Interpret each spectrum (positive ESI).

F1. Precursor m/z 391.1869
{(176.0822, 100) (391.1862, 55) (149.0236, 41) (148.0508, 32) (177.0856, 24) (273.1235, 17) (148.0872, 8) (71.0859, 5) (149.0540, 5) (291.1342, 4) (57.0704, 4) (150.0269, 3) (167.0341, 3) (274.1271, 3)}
Best ion formula, uncertain: C20H27N2O6+. Another ion of the same compound would help confirm this. tR 157 s.

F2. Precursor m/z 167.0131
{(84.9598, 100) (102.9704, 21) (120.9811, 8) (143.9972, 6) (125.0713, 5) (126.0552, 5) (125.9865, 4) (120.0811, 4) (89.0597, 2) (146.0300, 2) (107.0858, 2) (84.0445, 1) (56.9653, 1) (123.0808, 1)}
Reads as inorganic or metal-containing ion. tR 150 s.

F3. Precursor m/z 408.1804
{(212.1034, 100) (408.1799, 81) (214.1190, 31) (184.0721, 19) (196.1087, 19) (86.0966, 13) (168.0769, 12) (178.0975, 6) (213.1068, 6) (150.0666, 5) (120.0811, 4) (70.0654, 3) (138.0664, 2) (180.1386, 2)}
Ranked ion formulas (unconfirmed): C16H30N3O7S+ 0.60. Assuming C16H30N3O7S+: fragment formulas: 214.1190 C9H16N3O3+, 212.1034 C9H14N3O3+, 196.1087 C9H14N3O2+, 184.0721 C7H10N3O3+, 178.0975 C9H12N3O+, 168.0769 C7H10N3O2+, 150.0666 C7H8N3O+, 86.0966 C5H12N+. tR 164 s.

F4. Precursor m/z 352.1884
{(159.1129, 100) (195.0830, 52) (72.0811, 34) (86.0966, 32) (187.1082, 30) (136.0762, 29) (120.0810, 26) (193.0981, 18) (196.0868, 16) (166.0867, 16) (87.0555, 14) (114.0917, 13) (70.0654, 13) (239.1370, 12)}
[M+H]+ of C17H25N3O5; a weak lead is Val-Ser-Phe, CC(C)C(N)C(=O)NC(CO)C(=O)NC(Cc1ccccc1)C(=O)O or something close to it. tR 150 s.
Chance of each structure for C17H25N3O5 [M+H]+: Val-Ser-Phe, CC(C)C(N)C(=O)NC(CO)C(=O)NC(Cc1ccccc1)C(=O)O (0.65); Ser-Val-Phe, CC(C)C(NC(=O)C(N)CO)C(=O)NC(Cc1ccccc1)C(=O)O (0.04); not listed (0.31)
Peaks: 70.0654 C4H8N+; 72.0811 C4H10N+; 86.0966 C5H12N+; 87.0555 C3H7N2O+; 114.0917 C6H12NO+; 120.0810 C8H10N+; 136.0762 C8H10NO+; 159.1129 C7H15N2O2+; 166.0867 C9H12NO2+; 187.1082 C8H15N2O3+; 193.0981 C10H13N2O2+

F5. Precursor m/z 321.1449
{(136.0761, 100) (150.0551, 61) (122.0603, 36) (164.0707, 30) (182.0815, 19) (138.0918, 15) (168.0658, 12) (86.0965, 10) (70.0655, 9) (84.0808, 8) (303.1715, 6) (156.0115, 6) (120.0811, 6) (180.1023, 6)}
Best ion formula, uncertain: C16H21N2O5+. Another ion of the same compound would help confirm this. tR 159 s.
Peaks: 70.0655 C4H8N+; 84.0808 C5H10N+; 86.0965 C5H12N+; 120.0811 C8H10N+; 122.0603 C7H8NO+; 136.0761 C8H10NO+; 138.0918 C8H12NO+; 150.0551 C8H8NO2+; 164.0707 C9H10NO2+; 168.0658 C8H10NO3+; 180.1023 C10H14NO2+; 182.0815 C9H12NO3+

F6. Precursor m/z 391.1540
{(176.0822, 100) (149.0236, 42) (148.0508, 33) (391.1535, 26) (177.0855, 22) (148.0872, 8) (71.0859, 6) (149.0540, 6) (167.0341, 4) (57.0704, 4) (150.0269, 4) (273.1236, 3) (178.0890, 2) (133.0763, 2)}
Fragments with one fitting formula: 148.0872 C8H10N3+, 71.0859 C5H11+. tR 159 s.

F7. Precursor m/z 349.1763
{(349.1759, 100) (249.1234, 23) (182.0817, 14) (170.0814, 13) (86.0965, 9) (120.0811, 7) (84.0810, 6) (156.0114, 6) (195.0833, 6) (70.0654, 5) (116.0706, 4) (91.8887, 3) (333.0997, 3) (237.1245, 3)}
Best ion formula, uncertain: C18H25N2O5+. tR 152 s.
Peaks: 70.0654 C4H8N+; 84.0810 C5H10N+; 86.0965 C5H12N+; 116.0706 C5H10NO2+; 120.0811 C8H10N+; 170.0814 C8H12NO3+; 182.0817 C9H12NO3+; 237.1245 C12H17N2O3+; 249.1234 C13H17N2O3+; 349.1759 C18H25N2O5+ precursor

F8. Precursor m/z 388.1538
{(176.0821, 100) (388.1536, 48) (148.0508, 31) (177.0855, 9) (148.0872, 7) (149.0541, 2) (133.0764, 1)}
Tentatively 4'-hydroxytrazodone, O=c1n(CCCN2CCN(c3ccc(O)c(Cl)c3)CC2)nc2ccccn12 (C19H22ClN5O2, [M+H]+). Class: Diazinanes. tR 159 s.
Chance of each structure for C19H22ClN5O2 [M+H]+: 4'-hydroxytrazodone, O=c1n(CCCN2CCN(c3ccc(O)c(Cl)c3)CC2)nc2ccccn12 (0.63); O=c1n(CCC[N+]2([O-])CCN(c3cccc(Cl)c3)CC2)nc2ccccn12 (0.04); not listed (0.33)
Peaks: 148.0508 C7H6N3O+; 148.0872 C8H10N3+; 176.0821 C9H10N3O+; 388.1536 C19H23ClN5O2+ precursor

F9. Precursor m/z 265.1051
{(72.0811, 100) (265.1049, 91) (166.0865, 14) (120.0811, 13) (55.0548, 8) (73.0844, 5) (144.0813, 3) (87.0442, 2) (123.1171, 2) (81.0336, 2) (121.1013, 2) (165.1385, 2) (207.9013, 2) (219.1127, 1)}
Fragments with one fitting formula: 120.0811 C8H10N+, 72.0811 C4H10N+, 55.0548 C4H7+. tR 163 s.

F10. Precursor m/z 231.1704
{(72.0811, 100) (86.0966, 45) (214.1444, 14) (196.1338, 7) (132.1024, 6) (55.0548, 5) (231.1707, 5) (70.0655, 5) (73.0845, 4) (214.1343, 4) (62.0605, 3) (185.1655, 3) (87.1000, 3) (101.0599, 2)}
Likely formula C11H22N2O3 ([M+H]+, ion C11H23N2O3+). tR 155 s.
Chance of each structure for C11H22N2O3 [M+H]+: Valylleucine, CC(C)CC(NC(=O)C(N)C(C)C)C(=O)O (0.17); ValylIsoleucine, CCC(C)C(NC(=O)C(N)C(C)C)C(=O)O (0.11); not listed (0.72)
Peaks: 55.0548 C4H7+; 70.0655 C4H8N+; 72.0811 C4H10N+; 86.0966 C5H12N+; 132.1024 C6H14NO2+ loss of C5H9NO; 196.1338 C11H18NO2+ loss of H2O + NH3; 214.1444 C11H20NO3+ loss of NH3; 231.1707 C11H23N2O3+ precursor

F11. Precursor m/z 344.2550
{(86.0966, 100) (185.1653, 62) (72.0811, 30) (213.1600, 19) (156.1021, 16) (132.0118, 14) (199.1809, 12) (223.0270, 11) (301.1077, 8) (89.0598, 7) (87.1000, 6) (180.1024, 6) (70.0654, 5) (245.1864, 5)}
[M+H]+ of C17H33N3O4; a weak lead is Val-Leu-Ile, CCC(C)C(NC(=O)C(CC(C)C)NC(=O)C(N)C(C)C)C(=O)O or something close to it. Class: Polypeptides. tR 162 s.
Chance of each structure for C17H33N3O4 [M+H]+: Val-Ile-Ile, CCC(C)C(NC(=O)C(NC(=O)C(N)C(C)C)C(C)CC)C(=O)O (0.06); Val-Ile-Leu, CCC(C)C(NC(=O)C(N)C(C)C)C(=O)NC(CC(C)C)C(=O)O (0.04); Val-Leu-Ile, CCC(C)C(NC(=O)C(CC(C)C)NC(=O)C(N)C(C)C)C(=O)O (0.03); not listed (0.87)
Peaks: 70.0654 C4H8N+; 72.0811 C4H10N+; 86.0966 C5H12N+; 156.1021 C8H14NO2+; 180.1024 C10H14NO2+; 185.1653 C10H21N2O+; 199.1809 C11H23N2O+; 213.1600 C11H21N2O2+; 245.1864 C12H25N2O3+ loss of C5H9NO

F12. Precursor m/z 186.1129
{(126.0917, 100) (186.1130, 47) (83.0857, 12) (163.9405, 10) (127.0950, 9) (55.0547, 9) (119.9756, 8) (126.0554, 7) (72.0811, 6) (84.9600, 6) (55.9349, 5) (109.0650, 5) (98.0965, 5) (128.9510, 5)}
Likely formula C9H15NO3 ([M+H]+, ion C9H16NO3+). tR 161 s.
Peaks: 55.0547 C4H7+; 72.0811 C4H10N+; 83.0857 C6H11+; 98.0965 C6H12N+ loss of C3H4O3; 109.0650 C7H9O+ loss of C2H7NO2; 126.0554 C6H8NO2+ loss of C3H8O; 126.0917 C7H12NO+ loss of C2H4O2; 186.1130 C9H16NO3+ precursor

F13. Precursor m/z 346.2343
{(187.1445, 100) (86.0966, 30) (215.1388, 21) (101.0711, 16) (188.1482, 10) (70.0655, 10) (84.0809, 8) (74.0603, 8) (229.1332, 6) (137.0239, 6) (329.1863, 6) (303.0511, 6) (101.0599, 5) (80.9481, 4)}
[M+H]+ of C16H31N3O5; a weak lead is Thr-Leu-Ile, CCC(C)C(NC(=O)C(CC(C)C)NC(=O)C(N)C(C)O)C(=O)O or something close to it. tR 154 s.
Chance of each structure for C16H31N3O5 [M+H]+: Thr-Ile-Ile, CCC(C)C(NC(=O)C(NC(=O)C(N)C(C)O)C(C)CC)C(=O)O (0.18); Thr-Leu-Ile, CCC(C)C(NC(=O)C(CC(C)C)NC(=O)C(N)C(C)O)C(=O)O (0.05); Thr-Ile-Leu, CCC(C)C(NC(=O)C(N)C(C)O)C(=O)NC(CC(C)C)C(=O)O (0.04); not listed (0.73)
Peaks: 70.0655 C4H8N+; 74.0603 C3H8NO+; 84.0809 C5H10N+; 86.0966 C5H12N+; 101.0599 C5H9O2+; 101.0711 C4H9N2O+; 137.0239 C7H5O3+; 187.1445 C9H19N2O2+; 215.1388 C10H19N2O3+; 229.1332 C14H17N2O+

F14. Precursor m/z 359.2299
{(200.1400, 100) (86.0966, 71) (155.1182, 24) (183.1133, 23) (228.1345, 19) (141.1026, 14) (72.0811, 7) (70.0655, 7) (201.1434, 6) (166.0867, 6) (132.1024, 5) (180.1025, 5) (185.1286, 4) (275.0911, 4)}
[M+H]+ of C16H30N4O5; a weak lead is Asn-Leu-Ile, CCC(C)C(NC(=O)C(CC(C)C)NC(=O)C(N)CC(N)=O)C(=O)O or something close to it. tR 155 s.
Peaks: 70.0655 C4H8N+; 72.0811 C4H10N+; 86.0966 C5H12N+; 132.1024 C6H14NO2+; 141.1026 C7H13N2O+; 155.1182 C8H15N2O+; 166.0867 C9H12NO2+; 180.1025 C10H14NO2+; 183.1133 C9H15N2O2+; 185.1286 C9H17N2O2+; 200.1400 C9H18N3O2+; 228.1345 C10H18N3O3+

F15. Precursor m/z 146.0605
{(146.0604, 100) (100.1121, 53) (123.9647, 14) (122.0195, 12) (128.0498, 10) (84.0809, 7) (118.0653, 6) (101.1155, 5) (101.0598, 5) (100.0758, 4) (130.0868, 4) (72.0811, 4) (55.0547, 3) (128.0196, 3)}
The ion is C9H8NO+. A better scan would help confirm this. tR 149 s.

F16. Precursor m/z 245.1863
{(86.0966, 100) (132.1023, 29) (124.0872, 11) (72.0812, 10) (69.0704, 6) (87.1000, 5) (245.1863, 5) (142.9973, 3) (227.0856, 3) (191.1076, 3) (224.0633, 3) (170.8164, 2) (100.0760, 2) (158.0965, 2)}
[M+H]+ of C12H24N2O3; a weak lead is H-Leu-Ile-OH, CCC(C)C(NC(=O)C(N)CC(C)C)C(=O)O or something close to it. Class: Carboxylic acids and derivatives. tR 153 s.
Chance of each structure for C12H24N2O3 [M+H]+: Isoleucylisoleucine, CCC(C)C(N)C(=O)NC(C(=O)O)C(C)CC (0.06); Leucylleucine, CC(C)CC(N)C(=O)NC(CC(C)C)C(=O)O (0.05); H-Leu-Ile-OH, CCC(C)C(NC(=O)C(N)CC(C)C)C(=O)O (0.05); H-Ile-Leu-OH, CCC(C)C(N)C(=O)NC(CC(C)C)C(=O)O (0.04); not listed (0.80)
Peaks: 69.0704 C5H9+; 72.0812 C4H10N+; 86.0966 C5H12N+; 132.1023 C6H14NO2+; 245.1863 C12H25N2O3+ precursor

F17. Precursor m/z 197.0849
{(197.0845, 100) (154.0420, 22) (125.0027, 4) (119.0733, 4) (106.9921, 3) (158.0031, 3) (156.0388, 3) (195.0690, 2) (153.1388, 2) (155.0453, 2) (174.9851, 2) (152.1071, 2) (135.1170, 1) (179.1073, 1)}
[M+H]+ of C10H13ClN2; a weak lead is 1-(3-Chlorophenyl)piperazine, Clc1cccc(N2CCNCC2)c1 or something close to it. tR 162 s.
Chance of each structure for C10H13ClN2 [M+H]+: 1-(3-Chlorophenyl)piperazine, Clc1cccc(N2CCNCC2)c1 (0.30); Para-Chlorophenylpiperazine, Clc1ccc(N2CCNCC2)cc1 (0.10); not listed (0.60)
Peaks: 119.0733 C8H9N+•; 125.0027 C6H4ClN+•; 154.0420 C8H9ClN+ loss of C2H5N; 197.0845 C10H14ClN2+ precursor

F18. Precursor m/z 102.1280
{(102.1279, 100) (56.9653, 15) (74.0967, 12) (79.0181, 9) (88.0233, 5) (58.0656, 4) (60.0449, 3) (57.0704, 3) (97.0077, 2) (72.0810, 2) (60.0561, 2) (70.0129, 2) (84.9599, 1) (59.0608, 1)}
Best ion formula, uncertain: C6H16N+. tR 154 s.

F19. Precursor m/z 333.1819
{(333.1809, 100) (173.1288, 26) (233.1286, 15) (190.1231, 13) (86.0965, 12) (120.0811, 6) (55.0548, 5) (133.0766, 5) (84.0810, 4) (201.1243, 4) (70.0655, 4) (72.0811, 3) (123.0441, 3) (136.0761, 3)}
Ranked ion formulas (unconfirmed): C18H25N2O4+ 0.67. Top candidate: [M+H]+ of C18H24N2O4. Assuming C18H25N2O4+: peaks explained: 233.1286 C13H17N2O2+, 201.1243 C9H17N2O3+, 190.1231 C12H16NO+, 173.1288 C8H17N2O2+, 136.0761 C8H10NO+, 133.0766 C8H9N2+, 123.0441 C7H7O2+, 120.0811 C8H10N+, 86.0965 C5H12N+, 84.0810 C5H10N+, 72.0811 C4H10N+, 70.0655 C4H8N+, 55.0548 C4H7+. tR 150 s.

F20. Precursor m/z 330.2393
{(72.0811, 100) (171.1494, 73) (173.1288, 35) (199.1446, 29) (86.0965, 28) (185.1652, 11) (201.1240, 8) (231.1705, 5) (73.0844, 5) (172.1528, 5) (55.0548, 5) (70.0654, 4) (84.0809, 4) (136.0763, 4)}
Likely formula C16H31N3O4 ([M+H]+, ion C16H32N3O4+). tR 151 s.
Chance of each structure for C16H31N3O4 [M+H]+: Val-Val-Leu, CC(C)CC(NC(=O)C(NC(=O)C(N)C(C)C)C(C)C)C(=O)O (0.29); Val-Val-Ile, CCC(C)C(NC(=O)C(NC(=O)C(N)C(C)C)C(C)C)C(=O)O (0.18); not listed (0.53)
Peaks: 55.0548 C4H7+; 70.0654 C4H8N+; 72.0811 C4H10N+; 86.0965 C5H12N+; 171.1494 C9H19N2O+; 173.1288 C8H17N2O2+; 185.1652 C10H21N2O+; 199.1446 C10H19N2O2+; 201.1240 C9H17N2O3+; 231.1705 C11H23N2O3+ loss of C5H9NO

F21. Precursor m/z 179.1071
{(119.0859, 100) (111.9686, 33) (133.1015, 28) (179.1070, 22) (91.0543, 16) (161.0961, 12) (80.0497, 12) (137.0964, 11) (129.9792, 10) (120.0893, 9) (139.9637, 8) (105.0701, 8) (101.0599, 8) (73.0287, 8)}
Likely formula C11H14O2 ([M+H]+, ion C11H15O2+). tR 164 s.
Peaks: 73.0287 C3H5O2+; 91.0543 C7H7+ loss of C4H8O2; 101.0599 C5H9O2+ loss of C6H6; 105.0701 C8H9+ loss of C3H6O2; 119.0859 C9H11+ loss of C2H4O2; 133.1015 C10H13+ loss of CH2O2; 137.0964 C9H13O+ loss of C2H2O; 161.0961 C11H13O+ loss of H2O; 179.1070 C11H15O2+ precursor

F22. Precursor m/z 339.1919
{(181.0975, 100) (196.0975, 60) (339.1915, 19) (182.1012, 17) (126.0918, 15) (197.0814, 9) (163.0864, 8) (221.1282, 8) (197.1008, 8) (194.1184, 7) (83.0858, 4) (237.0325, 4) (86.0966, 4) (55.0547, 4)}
Fragments with one fitting formula: 163.0864 C9H11N2O+, 126.0918 C7H12NO+. Ranked ion formulas (unconfirmed): C17H27N2O5+ 0.35. tR 163 s.

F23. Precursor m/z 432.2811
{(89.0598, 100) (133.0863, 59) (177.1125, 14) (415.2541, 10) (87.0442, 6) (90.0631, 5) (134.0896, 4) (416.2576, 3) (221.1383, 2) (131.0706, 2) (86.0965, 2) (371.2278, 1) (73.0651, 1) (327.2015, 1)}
Likely Nonaethylene glycol, OCCOCCOCCOCCOCCOCCOCCOCCOCCO (C18H38O10, [M+NH4]+). tR 155 s.
Chance of each structure for C18H38O10 [M+NH4]+: Nonaethylene glycol, OCCOCCOCCOCCOCCOCCOCCOCCOCCO (0.88); not listed (0.12)
Peaks: 87.0442 C4H7O2+; 89.0598 C4H9O2+ (*CCOCCO); 133.0863 C6H13O3+ (*CCOCCOCCO); 177.1125 C8H17O4+ (*CCOCCOCCOCCO); 415.2541 C18H39O10+ loss of NH3

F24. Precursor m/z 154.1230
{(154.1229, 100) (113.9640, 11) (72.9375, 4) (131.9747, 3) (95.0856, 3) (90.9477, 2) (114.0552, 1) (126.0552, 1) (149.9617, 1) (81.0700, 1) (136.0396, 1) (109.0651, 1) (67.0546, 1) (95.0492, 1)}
Reads as inorganic or metal-containing ion. tR 165 s.

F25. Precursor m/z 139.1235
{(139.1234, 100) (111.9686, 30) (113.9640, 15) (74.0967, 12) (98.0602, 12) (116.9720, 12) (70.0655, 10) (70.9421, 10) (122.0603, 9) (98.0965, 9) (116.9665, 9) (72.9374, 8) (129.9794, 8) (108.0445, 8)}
Best ion formula, uncertain: C8H15N2+. This spectrum alone may not be enough to confirm it. tR 149 s.

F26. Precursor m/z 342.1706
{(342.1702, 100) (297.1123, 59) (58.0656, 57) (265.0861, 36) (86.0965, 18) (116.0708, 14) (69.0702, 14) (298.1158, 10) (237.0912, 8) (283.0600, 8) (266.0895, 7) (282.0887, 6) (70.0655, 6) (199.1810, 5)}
The ion is C20H24NO4+. tR 152 s.
Chance of each structure for C20H23NO4 [M+H]+: Magnoflorine, COc1cc2c3c(c1[O-])-c1c(ccc(OC)c1O)CC3[N+](C)(C)CC2 (0.30); not listed (0.70)
Peaks: 58.0656 C3H8N+; 69.0702 C5H9+; 70.0655 C4H8N+; 86.0965 C5H12N+; 116.0708 C5H10NO2+; 237.0912 C16H13O2+; 265.0861 C17H13O3+ loss of C3H11NO; 282.0887 C17H14O4+•; 297.1123 C18H17O4+ loss of C2H7N; 342.1702 C20H24NO4+ precursor

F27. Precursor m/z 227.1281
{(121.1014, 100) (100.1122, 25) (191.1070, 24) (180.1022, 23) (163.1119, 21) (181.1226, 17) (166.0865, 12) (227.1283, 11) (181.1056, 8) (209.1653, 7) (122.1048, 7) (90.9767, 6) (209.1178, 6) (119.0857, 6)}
Likely formula C12H18O4 ([M+H]+, ion C12H19O4+). tR 160 s.
Chance of each structure for C12H18O4 [M+H]+: O=C(O)CC1CCC2C(CC(=O)O)CCC12 (0.12); 2-[3-(carboxymethyl)-2-bicyclo[2.2.2]octanyl]acetic acid, O=C(O)CC1C2CCC(CC2)C1CC(=O)O (0.06); not listed (0.82)
Peaks: 119.0857 C9H11+; 121.1014 C9H13+; 163.1119 C11H15O+ loss of CH2O2 + H2O; 181.1226 C11H17O2+ loss of CH2O2; 191.1070 C12H15O2+ loss of 2 H2O; 209.1178 C12H17O3+ loss of H2O; 227.1283 C12H19O4+ precursor

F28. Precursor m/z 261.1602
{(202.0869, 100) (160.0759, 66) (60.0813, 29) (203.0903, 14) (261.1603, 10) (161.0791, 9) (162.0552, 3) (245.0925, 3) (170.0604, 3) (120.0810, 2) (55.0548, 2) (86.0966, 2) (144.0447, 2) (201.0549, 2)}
Likely COC(=O)C(Cc1c[nH]c2ccccc12)[N+](C)(C)C (C15H21N2O2, [M]+). tR 154 s.
Chance of each structure for C15H21N2O2 [M]+: COC(=O)C(Cc1c[nH]c2ccccc12)[N+](C)(C)C (0.72); not listed (0.28)
Peaks: 60.0813 C3H10N+ protonated trimethylamine; 160.0759 C10H10NO+; 202.0869 C12H12NO2+ (*C(Cc1c[nH]c2ccccc12)C(=O)OC); 261.1603 C15H21N2O2+ precursor

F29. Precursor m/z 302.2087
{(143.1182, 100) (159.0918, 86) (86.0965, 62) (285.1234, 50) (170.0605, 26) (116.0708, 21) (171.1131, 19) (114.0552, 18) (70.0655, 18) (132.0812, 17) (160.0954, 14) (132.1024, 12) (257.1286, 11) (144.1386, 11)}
Likely formula C14H27N3O4 ([M+H]+, ion C14H28N3O4+). tR 153 s.
Peaks: 70.0655 C4H8N+; 86.0965 C5H12N+; 114.0552 C5H8NO2+; 116.0708 C5H10NO2+; 132.0812 C9H10N+; 132.1024 C6H14NO2+; 143.1182 C7H15N2O+; 144.1386 C8H18NO+; 159.0918 C10H11N2+; 171.1131 C8H15N2O2+

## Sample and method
Source: Homo sapiens
MS platform: Q Exactive
Preparation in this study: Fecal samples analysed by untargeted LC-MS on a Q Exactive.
Clinical group: inflammatory bowel disease
Material: feces
Project: IBD Stool Samples Metabolomics
